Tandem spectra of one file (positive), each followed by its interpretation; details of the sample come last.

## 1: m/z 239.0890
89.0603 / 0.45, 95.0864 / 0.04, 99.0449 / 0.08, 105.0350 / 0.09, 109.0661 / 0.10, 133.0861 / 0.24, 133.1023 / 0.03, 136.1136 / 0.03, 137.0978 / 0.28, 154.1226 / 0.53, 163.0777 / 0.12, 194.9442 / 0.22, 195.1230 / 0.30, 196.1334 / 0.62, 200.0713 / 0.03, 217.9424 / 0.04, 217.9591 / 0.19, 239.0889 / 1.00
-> Ion formula probably C10H16NaO5+. A better scan would help confirm this. Much of the strong signal is not assigned to this ion. RT = 146 s

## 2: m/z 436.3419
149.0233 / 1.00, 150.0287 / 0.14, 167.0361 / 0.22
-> Likely formula C26H42O4 ([M+NH4]+, ion C26H46NO4+). A better scan would help confirm this. Confidence 0.87. RT = 147 s.
Annotated peaks: 149.0233 C8H5O3+
Possible structures for C26H42O4 [M+NH4]+ (probability): 10% Dinonyl phthalate, CCCCCCCCCOC(=O)c1ccccc1C(=O)OCCCCCCCCC | 5% Octyl decyl phthalate, CCCCCCCCCCOC(=O)c1ccccc1C(=O)OCCCCCCCC | 3% 1-O-heptyl 2-O-undecyl benzene-1,2-dicarboxylate, CCCCCCCCCCCOC(=O)c1ccccc1C(=O)OCCCCCCC | 3% bis(2-ethylheptyl) benzene-1,2-dicarboxylate, CCCCCC(CC)COC(=O)c1ccccc1C(=O)OCC(CC)CCCCC | 79% not listed

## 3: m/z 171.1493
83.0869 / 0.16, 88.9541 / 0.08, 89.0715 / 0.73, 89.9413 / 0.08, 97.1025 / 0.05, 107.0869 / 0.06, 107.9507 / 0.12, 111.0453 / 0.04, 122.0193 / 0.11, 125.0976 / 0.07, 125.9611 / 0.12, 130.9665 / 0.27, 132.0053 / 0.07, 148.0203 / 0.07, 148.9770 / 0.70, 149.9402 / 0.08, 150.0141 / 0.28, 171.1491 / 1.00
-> Ion formula probably C9H19N2O+. RT = 149 s

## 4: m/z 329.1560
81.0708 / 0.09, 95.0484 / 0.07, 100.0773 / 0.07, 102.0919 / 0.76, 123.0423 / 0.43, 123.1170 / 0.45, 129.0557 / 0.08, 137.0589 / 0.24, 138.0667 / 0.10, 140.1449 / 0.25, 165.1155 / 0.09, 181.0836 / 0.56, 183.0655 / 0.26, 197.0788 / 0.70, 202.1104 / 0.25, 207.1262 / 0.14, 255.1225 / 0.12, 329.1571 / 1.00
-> Ion formula probably C14H26NaO7+. A better scan would help confirm this. Confidence 0.66. RT = 149 s.
Annotated peaks: 329.1571 precursor | 255.1225 C13H19O5+ loss of CH7NaO2 | 197.0788 C8H14NaO4+ | 181.0836 C8H14NaO3+ | 129.0557 C6H9O3+ | 123.1170 C9H15+ | 123.0423 C5H8NaO2+ | 81.0708 C6H9+

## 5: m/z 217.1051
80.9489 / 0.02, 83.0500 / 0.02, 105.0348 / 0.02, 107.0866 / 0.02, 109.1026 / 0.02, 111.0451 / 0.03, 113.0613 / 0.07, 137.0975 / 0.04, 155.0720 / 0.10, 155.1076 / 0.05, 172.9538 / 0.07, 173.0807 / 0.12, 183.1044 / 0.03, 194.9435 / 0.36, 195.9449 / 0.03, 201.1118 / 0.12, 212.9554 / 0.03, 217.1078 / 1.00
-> Likely inorganic or metal-containing ion. A better scan would help confirm this. Confidence 0.78. RT = 150 s

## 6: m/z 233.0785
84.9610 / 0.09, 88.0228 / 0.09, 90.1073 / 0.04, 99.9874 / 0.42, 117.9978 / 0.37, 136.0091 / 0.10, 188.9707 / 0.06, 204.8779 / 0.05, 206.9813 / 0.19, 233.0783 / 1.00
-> Ion formula probably C11H14NaO4+. This ion alone may not settle the call. Much of the strong signal is not assigned to this ion. RT = 151 s

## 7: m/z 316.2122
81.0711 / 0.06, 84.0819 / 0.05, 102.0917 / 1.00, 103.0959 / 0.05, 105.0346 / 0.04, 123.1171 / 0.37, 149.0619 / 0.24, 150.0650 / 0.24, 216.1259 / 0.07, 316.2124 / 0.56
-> Likely formula C16H29NO5 ([M+H]+, ion C16H30NO5+). A better scan would help confirm this. Confidence 0.91. RT = 151 s.
Annotated peaks: 316.2124 precursor | 123.1171 C9H15+ | 105.0346 C7H5O+ | 102.0917 C5H12NO+ | 84.0819 C5H10N+ | 81.0711 C6H9+
Possible structures for C16H29NO5 [M+H]+ (probability): 40% COC(=O)CCC(=O)OCCN1C(C)(C)CC(O)CC1(C)C | 4% C=C(CC(=O)OC)OOCCN1C(C)(C)CC(O)CC1(C)C | 56% not listed

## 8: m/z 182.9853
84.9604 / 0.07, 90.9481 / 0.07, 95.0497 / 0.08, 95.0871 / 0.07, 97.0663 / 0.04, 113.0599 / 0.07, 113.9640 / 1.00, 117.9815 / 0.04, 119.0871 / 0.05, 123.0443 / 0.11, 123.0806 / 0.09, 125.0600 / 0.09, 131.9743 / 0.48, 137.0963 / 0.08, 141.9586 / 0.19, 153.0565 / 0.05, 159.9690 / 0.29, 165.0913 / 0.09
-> Probably not a sample metabolite as such: iron adduct ion, FeC5H7N2O2+. A better scan would help confirm this. Confidence 0.92. RT = 151 s

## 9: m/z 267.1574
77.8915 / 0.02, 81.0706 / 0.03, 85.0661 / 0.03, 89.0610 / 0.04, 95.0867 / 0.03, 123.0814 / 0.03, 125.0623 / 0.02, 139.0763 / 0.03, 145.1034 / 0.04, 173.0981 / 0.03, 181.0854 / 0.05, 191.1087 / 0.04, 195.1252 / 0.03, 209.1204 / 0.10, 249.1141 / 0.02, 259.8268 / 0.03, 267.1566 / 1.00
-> Ion formula probably C13H24NaO4+. This ion alone may not settle the call. RT = 151 s

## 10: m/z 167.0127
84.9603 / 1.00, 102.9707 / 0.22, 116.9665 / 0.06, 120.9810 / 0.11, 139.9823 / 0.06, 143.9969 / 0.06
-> Likely inorganic or metal-containing ion. Confidence 0.80. RT = 153 s

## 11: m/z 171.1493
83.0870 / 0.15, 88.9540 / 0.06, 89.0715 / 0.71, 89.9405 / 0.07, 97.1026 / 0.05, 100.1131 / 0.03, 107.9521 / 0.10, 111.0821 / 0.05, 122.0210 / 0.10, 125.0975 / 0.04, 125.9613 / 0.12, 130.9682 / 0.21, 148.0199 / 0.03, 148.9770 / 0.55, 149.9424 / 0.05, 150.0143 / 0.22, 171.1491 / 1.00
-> Ion formula probably C9H19N2O+. RT = 154 s

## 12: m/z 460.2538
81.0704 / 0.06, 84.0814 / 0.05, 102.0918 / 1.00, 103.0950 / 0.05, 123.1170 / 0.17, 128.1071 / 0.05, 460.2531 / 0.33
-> Ion formula probably C22H38NO9+. A better scan would help confirm this. Confidence 0.71. RT = 155 s.
Annotated peaks: 460.2531 precursor | 128.1071 C7H14NO+ | 123.1170 C9H15+ | 102.0918 C5H12NO+ | 84.0814 C5H10N+ | 81.0704 C6H9+
Possible structures for C22H37NO9 [M+H]+ (probability): 11% COC(=O)CCC(=O)OCCOC(=O)CCC(=O)OCCN1C(C)(C)CC(O)CC1(C)C (in silico) | 89% not listed

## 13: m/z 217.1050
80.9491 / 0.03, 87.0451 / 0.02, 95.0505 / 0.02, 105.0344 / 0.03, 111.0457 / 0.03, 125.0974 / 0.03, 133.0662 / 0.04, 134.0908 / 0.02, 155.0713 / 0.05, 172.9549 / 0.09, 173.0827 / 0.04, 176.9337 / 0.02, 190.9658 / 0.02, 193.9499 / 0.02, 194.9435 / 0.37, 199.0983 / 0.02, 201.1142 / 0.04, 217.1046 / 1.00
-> Likely inorganic or metal-containing ion. A better scan would help confirm this. Confidence 0.78. RT = 156 s

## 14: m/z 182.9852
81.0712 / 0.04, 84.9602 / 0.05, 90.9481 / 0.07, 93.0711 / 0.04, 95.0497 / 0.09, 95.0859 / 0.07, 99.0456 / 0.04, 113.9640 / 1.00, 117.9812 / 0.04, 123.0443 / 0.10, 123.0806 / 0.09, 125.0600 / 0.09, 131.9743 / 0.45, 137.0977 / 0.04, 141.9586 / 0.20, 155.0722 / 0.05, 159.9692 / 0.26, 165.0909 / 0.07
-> Probably not a sample metabolite as such: iron adduct ion, FeC5H7N2O2+. A better scan would help confirm this. Confidence 0.92. RT = 157 s

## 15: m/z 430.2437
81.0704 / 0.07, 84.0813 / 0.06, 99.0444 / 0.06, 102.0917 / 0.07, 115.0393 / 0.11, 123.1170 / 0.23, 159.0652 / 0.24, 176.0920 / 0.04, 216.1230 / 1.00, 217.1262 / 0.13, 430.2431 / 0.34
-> Likely COC(=O)CCC(=O)OCCN1C(C)(C)CC(OC(=O)CCC(=O)OC)CC1(C)C (C21H35NO8, [M+H]+). Confidence 0.78. RT = 158 s.
Annotated peaks: 430.2431 precursor | 216.1230 C10H18NO4+ | 176.0920 C7H14NO4+ | 159.0652 C7H11O4+ (*CCOC(=O)CCC(=O)OC) | 123.1170 C9H15+ | 115.0393 C5H7O3+ (*C(=O)CCC(=O)OC) | 102.0917 C5H12NO+ | 99.0444 C5H7O2+ | 84.0813 C5H10N+ tetrahydropyridinium (piperidine type) | 81.0704 C6H9+
Possible structures for C21H35NO8 [M+H]+ (probability): 78% COC(=O)CCC(=O)OCCN1C(C)(C)CC(OC(=O)CCC(=O)OC)CC1(C)C | 22% not listed

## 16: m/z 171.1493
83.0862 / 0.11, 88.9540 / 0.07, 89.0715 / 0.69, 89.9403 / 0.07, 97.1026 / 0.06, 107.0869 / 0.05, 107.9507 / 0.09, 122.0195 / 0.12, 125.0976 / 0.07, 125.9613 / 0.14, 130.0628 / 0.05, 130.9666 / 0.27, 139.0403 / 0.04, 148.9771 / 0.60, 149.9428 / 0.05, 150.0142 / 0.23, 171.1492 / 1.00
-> Ion formula probably C9H19N2O+. RT = 160 s

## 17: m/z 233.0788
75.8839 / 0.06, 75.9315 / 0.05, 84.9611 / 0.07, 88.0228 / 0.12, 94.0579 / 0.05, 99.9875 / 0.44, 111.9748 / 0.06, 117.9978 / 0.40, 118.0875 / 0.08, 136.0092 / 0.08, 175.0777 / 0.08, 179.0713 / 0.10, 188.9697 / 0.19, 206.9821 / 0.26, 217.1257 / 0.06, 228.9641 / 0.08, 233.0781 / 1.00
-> Ion formula C11H14NaO4+; adduct and structure open. This ion alone may not settle the call. Much of the strong signal is not assigned to this ion. RT = 162 s

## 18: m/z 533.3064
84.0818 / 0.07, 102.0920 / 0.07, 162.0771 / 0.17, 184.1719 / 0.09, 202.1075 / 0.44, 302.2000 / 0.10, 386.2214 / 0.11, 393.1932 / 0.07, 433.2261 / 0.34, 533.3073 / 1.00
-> Fragments with one fitting formula: 102.0920 C5H12NO+, 84.0818 C5H10N+. Possible markers: 84.0818 (lysine or pipecolate immonium). RT = 162 s

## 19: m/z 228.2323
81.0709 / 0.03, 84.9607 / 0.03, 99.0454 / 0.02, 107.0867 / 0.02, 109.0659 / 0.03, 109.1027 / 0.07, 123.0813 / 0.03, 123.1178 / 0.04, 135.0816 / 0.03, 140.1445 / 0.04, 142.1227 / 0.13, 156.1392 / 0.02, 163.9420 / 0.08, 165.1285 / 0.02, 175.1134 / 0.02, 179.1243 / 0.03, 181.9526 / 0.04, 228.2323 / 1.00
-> Ion formula probably C14H30NO+. RT = 163 s

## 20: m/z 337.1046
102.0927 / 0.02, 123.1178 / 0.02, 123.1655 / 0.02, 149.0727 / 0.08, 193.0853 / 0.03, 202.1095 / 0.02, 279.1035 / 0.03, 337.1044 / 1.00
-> Ion formula C18H18NaO5+; adduct and structure open. This ion alone may not settle the call. RT = 163 s

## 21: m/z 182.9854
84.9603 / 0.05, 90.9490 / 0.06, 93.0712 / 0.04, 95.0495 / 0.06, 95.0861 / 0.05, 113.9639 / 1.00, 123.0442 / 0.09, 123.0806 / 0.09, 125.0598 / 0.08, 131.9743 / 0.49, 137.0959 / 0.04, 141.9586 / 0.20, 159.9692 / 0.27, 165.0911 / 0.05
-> Probably not a sample metabolite as such: iron adduct ion, FeC5H7N2O2+. A better scan would help confirm this. Confidence 0.92. RT = 163 s

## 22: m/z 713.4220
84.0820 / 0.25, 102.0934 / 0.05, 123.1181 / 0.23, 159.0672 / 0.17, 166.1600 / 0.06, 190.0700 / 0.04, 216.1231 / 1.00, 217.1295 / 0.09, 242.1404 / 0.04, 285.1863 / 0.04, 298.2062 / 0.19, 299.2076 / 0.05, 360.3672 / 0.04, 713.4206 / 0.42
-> Fragments with one fitting formula: 166.1600 C11H20N+, 159.0672 C8H7N4+. RT = 164 s

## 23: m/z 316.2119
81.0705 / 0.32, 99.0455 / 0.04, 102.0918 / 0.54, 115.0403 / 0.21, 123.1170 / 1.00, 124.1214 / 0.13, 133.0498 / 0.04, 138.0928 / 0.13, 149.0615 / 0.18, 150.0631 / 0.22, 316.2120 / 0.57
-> Likely formula C16H29NO5 ([M+H]+, ion C16H30NO5+). A better scan would help confirm this. Confidence 0.91. RT = 165 s.
Annotated peaks: 316.2120 precursor | 133.0498 C5H9O4+ | 123.1170 C9H15+ | 115.0403 C5H7O3+ | 102.0918 C5H12NO+ | 81.0705 C6H9+
Possible structures for C16H29NO5 [M+H]+ (probability): 40% COC(=O)CCC(=O)OCCN1C(C)(C)CC(O)CC1(C)C | 4% C=C(CC(=O)OC)OOCCN1C(C)(C)CC(O)CC1(C)C | 56% not listed

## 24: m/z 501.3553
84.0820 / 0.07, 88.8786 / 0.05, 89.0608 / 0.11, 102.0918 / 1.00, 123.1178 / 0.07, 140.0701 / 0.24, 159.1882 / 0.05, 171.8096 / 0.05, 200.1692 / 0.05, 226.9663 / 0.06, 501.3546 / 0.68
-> Fragments with one fitting formula: 123.1178 C9H15+, 102.0918 C5H12NO+. RT = 166 s

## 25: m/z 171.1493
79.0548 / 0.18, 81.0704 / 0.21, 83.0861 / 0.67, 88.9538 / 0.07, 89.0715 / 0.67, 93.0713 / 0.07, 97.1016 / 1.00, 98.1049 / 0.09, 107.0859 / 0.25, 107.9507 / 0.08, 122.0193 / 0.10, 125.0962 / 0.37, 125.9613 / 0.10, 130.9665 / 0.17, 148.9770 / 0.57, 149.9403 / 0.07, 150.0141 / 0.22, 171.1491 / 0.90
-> Likely formula C9H18N2O ([M+H]+, ion C9H19N2O+). Confidence 0.88. RT = 167 s.
Annotated peaks: 171.1491 precursor | 125.0962 C8H13O+ loss of CH6N2 | 107.0859 C8H11+ loss of CH8N2O | 97.1016 C7H13+ loss of C2H6N2O | 89.0715 C3H9N2O+ loss of C6H10 | 83.0861 C6H11+ loss of C3H8N2O | 81.0704 C6H9+ loss of C3H10N2O | 79.0548 C6H7+ loss of C3H12N2O
Possible structures for C9H18N2O [M+H]+ (probability): 12% 1-Cyclohexyl-3-ethylurea, CCNC(=O)NC1CCCCC1 | 88% not listed

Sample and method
Listed for the study as a whole: Homo sapiens, environmental samples
Instrument: Orbitrap (Q-Exactive)
Preparation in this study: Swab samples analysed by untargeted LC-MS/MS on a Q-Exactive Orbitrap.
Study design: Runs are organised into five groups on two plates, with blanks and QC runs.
Material: swab
